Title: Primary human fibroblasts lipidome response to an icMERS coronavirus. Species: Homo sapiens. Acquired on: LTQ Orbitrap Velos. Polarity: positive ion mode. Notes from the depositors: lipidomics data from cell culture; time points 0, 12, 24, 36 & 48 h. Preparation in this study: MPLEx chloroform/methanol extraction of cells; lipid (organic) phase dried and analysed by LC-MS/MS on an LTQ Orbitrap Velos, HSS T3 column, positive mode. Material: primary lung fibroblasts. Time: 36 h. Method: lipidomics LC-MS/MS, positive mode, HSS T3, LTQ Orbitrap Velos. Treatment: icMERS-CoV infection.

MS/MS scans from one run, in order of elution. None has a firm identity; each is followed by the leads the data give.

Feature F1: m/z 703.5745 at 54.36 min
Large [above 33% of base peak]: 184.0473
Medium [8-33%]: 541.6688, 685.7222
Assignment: Tentative composition C39H80N2O6P+.

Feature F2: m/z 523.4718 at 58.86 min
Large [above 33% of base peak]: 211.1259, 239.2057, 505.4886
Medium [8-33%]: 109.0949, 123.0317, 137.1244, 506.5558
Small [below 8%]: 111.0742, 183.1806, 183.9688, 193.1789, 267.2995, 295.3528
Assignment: Ion formula C33H63O4+; adduct and structure open. This scan alone may not settle the call.

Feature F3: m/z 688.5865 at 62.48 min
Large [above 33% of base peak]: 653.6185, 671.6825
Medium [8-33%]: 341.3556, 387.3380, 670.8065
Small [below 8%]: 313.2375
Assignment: Tentative composition C43H78NO5+. Much of the strong signal is not assigned to this ion.

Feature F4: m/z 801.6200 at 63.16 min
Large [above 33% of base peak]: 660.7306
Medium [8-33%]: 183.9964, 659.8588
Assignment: Tentative composition C45H87NO8P+. The selected precursor is its M+1 isotope peak.

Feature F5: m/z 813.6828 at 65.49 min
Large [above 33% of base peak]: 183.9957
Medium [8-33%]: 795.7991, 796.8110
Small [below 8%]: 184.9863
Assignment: Tentative composition C47H94N2O6P+.

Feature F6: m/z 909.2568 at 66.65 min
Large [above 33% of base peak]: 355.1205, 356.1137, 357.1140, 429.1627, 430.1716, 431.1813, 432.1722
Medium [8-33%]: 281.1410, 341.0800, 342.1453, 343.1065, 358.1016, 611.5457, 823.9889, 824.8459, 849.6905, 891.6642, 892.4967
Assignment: Reads as siloxane background ion. This scan alone may not settle the call.

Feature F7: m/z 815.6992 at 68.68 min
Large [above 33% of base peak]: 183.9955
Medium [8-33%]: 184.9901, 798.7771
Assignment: Ion formula C47H96N2O6P+; adduct and structure open. Another ion of the same compound would help confirm this.

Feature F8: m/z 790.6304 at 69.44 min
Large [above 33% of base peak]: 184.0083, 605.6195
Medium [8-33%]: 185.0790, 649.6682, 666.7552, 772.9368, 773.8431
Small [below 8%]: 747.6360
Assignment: Tentative composition C44H89NO8P+.
